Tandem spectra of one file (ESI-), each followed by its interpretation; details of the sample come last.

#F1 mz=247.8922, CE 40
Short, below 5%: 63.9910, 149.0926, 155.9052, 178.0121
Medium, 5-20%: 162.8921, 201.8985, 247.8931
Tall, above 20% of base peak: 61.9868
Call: Reads as inorganic or metal-containing ion. Elutes at 1000 s.

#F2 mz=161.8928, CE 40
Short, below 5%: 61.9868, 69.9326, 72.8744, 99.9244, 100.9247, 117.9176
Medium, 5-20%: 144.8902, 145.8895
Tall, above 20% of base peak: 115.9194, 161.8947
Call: Reads as inorganic or metal-containing ion. The spectrum may be mixed. Elutes at 1004 s.

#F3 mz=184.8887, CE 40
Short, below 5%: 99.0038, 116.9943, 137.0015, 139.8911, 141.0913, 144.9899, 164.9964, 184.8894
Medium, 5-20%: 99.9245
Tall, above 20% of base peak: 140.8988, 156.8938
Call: Reads as inorganic or metal-containing ion. Elutes at 1006 s.

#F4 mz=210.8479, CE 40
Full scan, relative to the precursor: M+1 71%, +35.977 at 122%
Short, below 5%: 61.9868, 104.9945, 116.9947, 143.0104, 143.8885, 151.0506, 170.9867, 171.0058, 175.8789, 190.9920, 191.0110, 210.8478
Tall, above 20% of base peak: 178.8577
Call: Reads as inorganic or metal-containing ion. Elutes at 1008 s.

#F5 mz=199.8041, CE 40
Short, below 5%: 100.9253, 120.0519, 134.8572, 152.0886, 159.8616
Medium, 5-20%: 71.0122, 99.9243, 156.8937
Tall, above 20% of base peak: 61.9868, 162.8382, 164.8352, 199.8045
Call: Reads as inorganic or metal-containing ion. Elutes at 1008 s.

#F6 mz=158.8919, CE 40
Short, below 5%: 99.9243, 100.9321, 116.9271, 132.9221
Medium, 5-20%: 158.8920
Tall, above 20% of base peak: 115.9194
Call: Reads as inorganic or metal-containing ion. The spectrum may be mixed. Elutes at 1009 s.

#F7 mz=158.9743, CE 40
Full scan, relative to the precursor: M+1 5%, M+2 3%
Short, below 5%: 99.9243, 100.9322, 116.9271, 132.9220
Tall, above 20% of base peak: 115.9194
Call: Reads as inorganic or metal-containing ion. Elutes at 1012 s.

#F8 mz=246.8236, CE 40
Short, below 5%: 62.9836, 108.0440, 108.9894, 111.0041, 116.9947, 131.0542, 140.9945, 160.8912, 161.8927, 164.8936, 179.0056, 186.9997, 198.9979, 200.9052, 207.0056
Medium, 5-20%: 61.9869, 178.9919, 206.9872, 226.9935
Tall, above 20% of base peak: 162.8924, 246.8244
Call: Reads as inorganic or metal-containing ion. Elutes at 1013 s.

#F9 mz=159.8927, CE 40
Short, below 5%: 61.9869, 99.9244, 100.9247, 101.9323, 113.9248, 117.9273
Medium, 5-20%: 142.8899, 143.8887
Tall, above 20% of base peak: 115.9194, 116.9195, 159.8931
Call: Reads as inorganic or metal-containing ion. Elutes at 1015 s.

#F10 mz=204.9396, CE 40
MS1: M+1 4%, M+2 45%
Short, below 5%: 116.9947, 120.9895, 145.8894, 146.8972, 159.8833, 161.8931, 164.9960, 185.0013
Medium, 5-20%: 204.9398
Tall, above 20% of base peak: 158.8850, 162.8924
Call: Reads as inorganic or metal-containing ion. Elutes at 1017 s.

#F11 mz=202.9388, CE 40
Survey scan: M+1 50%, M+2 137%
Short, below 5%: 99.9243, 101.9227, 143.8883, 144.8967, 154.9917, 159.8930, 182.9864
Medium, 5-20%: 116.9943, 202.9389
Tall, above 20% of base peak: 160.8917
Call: Reads as inorganic or metal-containing ion. Elutes at 1017 s.

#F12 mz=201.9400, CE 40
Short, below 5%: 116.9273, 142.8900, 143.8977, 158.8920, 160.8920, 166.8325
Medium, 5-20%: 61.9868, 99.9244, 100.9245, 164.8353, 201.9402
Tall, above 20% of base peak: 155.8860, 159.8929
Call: Reads as inorganic or metal-containing ion. Elutes at 1017 s.

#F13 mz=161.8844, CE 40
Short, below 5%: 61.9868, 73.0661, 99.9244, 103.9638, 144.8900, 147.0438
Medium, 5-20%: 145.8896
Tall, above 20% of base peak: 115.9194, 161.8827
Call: Reads as inorganic or metal-containing ion. The spectrum may be mixed. Elutes at 1018 s.

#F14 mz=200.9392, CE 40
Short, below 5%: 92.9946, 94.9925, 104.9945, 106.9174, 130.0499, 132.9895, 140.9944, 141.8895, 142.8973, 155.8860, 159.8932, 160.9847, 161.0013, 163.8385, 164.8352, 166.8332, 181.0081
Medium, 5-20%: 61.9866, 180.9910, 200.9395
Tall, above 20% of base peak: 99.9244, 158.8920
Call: Reads as inorganic or metal-containing ion. A better scan would help confirm this. The spectrum may be mixed. Elutes at 1018 s.

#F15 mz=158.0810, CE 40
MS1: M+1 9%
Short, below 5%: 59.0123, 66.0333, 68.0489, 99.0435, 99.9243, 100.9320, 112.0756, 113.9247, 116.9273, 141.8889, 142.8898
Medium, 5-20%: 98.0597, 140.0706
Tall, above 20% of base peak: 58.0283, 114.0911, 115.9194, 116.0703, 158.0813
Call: Precursor loses H2O to 140.0706, C2H2O to 116.0703, CO2 to 114.0911, C2H4O2 to 98.0597. Elutes at 1019 s.

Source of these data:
Sample origin: Mus musculus
Mass spectrometer: Thermo Q Exactive Plus Orbitrap
Run details: material: heart; treatment: transverse aortic constriction; genotype: hepatocyte-specific Fgf21 knockout (Alb-Cre); method: negative ion mode, reversed phase C18; time: 8 weeks post-surgery; sample source: Heart
Data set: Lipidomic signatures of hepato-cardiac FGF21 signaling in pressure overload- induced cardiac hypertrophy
